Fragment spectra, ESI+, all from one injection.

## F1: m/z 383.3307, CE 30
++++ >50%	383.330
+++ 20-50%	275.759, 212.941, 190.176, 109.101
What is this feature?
Best ion formula, uncertain: C27H43O+. The spectrum may be mixed. Retention time: 828 s.

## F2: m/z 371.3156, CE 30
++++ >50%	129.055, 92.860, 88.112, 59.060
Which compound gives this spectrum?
Best ion formula, uncertain: C22H43O4+. This spectrum alone may not be enough to confirm it. Some main peaks are unassigned, so the spectrum may be mixed. The spectrum may be mixed. Retention time: 840 s.

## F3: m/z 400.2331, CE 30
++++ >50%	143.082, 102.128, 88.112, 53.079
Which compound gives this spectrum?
Best ion formula, uncertain: C20H34NO7+. The spectrum may be mixed. Retention time: 840 s.
Peaks: m/z 102.128 C6H16N+; m/z 88.112 C5H14N+

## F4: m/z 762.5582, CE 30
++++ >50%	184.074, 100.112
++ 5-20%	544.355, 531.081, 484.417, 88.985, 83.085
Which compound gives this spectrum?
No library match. No formula scored well. Small ions: 100.112 C6H14N+, 83.085 C6H11+. Retention time: 852 s.

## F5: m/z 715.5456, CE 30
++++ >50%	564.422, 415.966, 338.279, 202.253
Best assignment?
Best ion formula, uncertain: C40H77NO7P+. What was isolated is the M+1 isotope of that ion. Retention time: 852 s.

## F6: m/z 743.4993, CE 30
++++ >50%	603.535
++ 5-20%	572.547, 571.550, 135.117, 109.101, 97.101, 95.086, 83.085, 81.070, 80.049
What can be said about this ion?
Best ion formula, uncertain: C42H73NaO7P+. Another ion of the same compound would help confirm this. Retention time: 857 s.
Peaks: m/z 603.535 C39H71O4+ loss of C3H2NaO3P; m/z 135.117 C10H15+; m/z 109.101 C8H13+; m/z 97.101 C7H13+; m/z 95.086 C7H11+; m/z 83.085 C6H11+; m/z 81.070 C6H9+

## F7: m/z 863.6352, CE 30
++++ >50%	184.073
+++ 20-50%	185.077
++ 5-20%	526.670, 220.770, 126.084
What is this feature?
Likely the lipid PC 42:6 (C50H88NO8P, [M+H]+). What was isolated is the M+1 isotope of that ion. Retention time: 858 s.

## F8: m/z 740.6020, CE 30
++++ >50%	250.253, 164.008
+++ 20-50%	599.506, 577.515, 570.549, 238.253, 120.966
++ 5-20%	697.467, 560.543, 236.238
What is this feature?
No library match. No formula scored well. Retention time: 860 s.

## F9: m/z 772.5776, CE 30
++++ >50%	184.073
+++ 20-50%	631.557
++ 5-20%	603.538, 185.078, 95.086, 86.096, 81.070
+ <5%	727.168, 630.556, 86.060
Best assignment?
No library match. No formula scored well. Precursor loses C2H8NO4P to 631.557. Small ions: 95.086 C7H11+, 86.096 C5H12N+, 81.070 C6H9+. Retention time: 861 s.

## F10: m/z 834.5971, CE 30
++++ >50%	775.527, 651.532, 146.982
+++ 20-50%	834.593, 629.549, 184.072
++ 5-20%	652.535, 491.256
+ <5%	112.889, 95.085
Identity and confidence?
Best ion formula, uncertain: C46H86NNaO8P+. Class: Glycerophospholipids. Retention time: 868 s.
Peaks: m/z 834.593 precursor; m/z 629.549 C41H73O4+; m/z 146.982 C2H5NaO4P+

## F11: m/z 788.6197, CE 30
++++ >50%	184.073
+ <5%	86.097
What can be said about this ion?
Likely formula C44H86NO8P ([M+H]+, ion C44H87NO8P+). Class: Glycerophospholipids. Retention time: 887 s.
Peaks: m/z 184.073 C5H15NO4P+

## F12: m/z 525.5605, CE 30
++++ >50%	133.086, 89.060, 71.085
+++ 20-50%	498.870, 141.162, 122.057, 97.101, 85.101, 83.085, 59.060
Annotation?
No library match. No formula scored well. Small ions: 133.086 C6H13O3+, 97.101 C7H13+, 89.060 C4H9O2+, 85.101 C6H13+, 83.085 C6H11+, 71.085 C5H11+, 59.060 C2H7N2+. Possible markers: 133.086 (polyethylene glycol unit), 89.060 (polyethylene glycol unit). Retention time: 898 s.

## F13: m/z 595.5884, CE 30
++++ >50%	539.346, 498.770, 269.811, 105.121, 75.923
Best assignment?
Reads as inorganic or metal-containing ion. Retention time: 903 s.

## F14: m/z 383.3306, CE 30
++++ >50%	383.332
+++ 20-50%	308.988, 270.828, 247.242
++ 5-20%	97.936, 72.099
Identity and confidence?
Best ion formula, uncertain: C27H43O+. The spectrum may be mixed. Retention time: 909 s.

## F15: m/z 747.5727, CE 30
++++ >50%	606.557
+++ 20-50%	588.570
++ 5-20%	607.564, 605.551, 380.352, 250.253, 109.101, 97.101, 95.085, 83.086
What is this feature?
Likely the lipid PE 36:1 (C41H80NO8P, [M+H]+). What was isolated is the M+1 isotope of that ion. The spectrum may be mixed. Retention time: 943 s.

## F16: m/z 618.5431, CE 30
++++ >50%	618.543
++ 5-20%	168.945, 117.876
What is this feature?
Best ion formula, uncertain: C37H73NNaO4+. Another ion of the same compound would help confirm this. Retention time: 950 s.

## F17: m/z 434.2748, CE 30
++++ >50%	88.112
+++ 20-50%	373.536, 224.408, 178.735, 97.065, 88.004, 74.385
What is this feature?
Best ion formula, uncertain: C21H40NO8+. Retention time: 951 s.
Peaks: m/z 97.065 C6H9O+; m/z 88.112 C5H14N+; m/z 88.004 C2H2NO3+

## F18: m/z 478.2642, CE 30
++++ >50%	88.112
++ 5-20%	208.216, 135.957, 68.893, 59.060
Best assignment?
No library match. No formula scored well. Small ions: 88.112 C5H14N+, 59.060 C2H7N2+. The spectrum may be mixed. Retention time: 985 s.

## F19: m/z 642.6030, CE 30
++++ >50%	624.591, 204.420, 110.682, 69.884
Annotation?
Best ion formula, uncertain: C39H80NO5+. This scan alone may not settle the call. Some main peaks are unassigned, so the spectrum may be mixed. The spectrum may be mixed. Retention time: 989 s.

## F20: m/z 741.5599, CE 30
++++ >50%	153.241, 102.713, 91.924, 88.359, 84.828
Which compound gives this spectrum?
Best ion formula, uncertain: C40H80NNaO7P+. What was isolated is the M+1 isotope of that ion. The spectrum may be mixed. Retention time: 991 s.

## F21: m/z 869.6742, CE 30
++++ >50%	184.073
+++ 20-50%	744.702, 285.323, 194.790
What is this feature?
Best ion formula, uncertain: C49H94N2O8P+. Retention time: 1014 s.
Peaks: m/z 184.073 C5H15NO4P+

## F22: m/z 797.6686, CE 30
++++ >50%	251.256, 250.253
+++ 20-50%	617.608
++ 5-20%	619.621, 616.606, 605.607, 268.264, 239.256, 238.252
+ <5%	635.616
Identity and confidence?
Lipid HexCer 41:2;O2 (C47H89NO8, [M+H]+); chains and positions are not fixed. What was isolated is the M+1 isotope of that ion. Retention time: 1032 s.

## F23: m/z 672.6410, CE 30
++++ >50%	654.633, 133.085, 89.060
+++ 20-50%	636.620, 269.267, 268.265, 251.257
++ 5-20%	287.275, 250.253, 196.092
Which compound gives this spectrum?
Best ion formula, uncertain: C41H84NO5+. What was isolated is the M+2 isotope of that ion. Retention time: 1062 s.

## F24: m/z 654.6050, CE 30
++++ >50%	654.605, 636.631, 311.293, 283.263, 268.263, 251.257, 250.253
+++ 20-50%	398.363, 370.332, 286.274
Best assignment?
Best ion formula, uncertain: C40H80NO5+. This scan alone may not settle the call. The spectrum may be mixed. Retention time: 1102 s.
Peaks: m/z 654.605 precursor; m/z 398.363 C24H48NO3+; m/z 370.332 C22H44NO3+; m/z 311.293 C20H39O2+; m/z 286.274 C17H36NO2+; m/z 283.263 C18H35O2+; m/z 268.263 C17H34NO+; m/z 250.253 C17H32N+

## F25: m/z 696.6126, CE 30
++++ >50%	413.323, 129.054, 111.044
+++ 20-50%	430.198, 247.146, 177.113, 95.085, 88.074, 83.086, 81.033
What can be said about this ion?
Best ion formula, uncertain: C42H82NO6+. Another ion of the same compound would help confirm this. Retention time: 1105 s.
Peaks: m/z 129.054 C6H9O3+; m/z 111.044 C6H7O2+; m/z 95.085 C7H11+; m/z 83.086 C6H11+; m/z 81.033 C5H5O+

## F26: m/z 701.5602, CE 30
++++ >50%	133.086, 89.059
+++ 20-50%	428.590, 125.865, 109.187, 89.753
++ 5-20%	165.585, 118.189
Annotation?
Best ion formula, uncertain: C42H76NaO6+. Retention time: 1117 s.

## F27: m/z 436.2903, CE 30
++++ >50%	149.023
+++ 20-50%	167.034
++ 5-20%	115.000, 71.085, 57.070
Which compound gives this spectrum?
Best ion formula, uncertain: C21H42NO8+. Another ion of the same compound would help confirm this. The spectrum may be mixed. Retention time: 1137 s.
Peaks: m/z 167.034 C8H7O4+; m/z 149.023 C8H5O3+; m/z 71.085 C5H11+; m/z 57.070 C4H9+

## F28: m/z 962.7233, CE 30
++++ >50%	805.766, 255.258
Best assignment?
The ion is C63H96NO6+. This scan alone may not settle the call. Some main peaks are unassigned, so the spectrum may be mixed. Retention time: 1147 s.

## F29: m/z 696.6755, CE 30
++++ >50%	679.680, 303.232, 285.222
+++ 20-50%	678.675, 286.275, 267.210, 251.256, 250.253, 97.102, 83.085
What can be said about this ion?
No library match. No formula scored well. Small ions: 83.085 C6H11+. Retention time: 1162 s.

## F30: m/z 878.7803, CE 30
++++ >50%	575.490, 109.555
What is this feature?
Best ion formula, uncertain: C54H104NO7+. Class: Glycerolipids. This scan alone may not settle the call. Retention time: 1164 s.
Peaks: m/z 575.490 C36H65NO4+•

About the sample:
Sample origin: Caenorhabditis elegans
Mass spectrometer: Thermo Orbitrap ID-X Tribrid
Method: positive mode lipidomics, C18
Genotype: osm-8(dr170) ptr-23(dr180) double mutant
Material: whole worms (day 1 adults)
Time: day 1 adult
Medium: NGM plates with OP50, 51 mM NaCl
Sample: sample source: C.Elegans tissue
Title: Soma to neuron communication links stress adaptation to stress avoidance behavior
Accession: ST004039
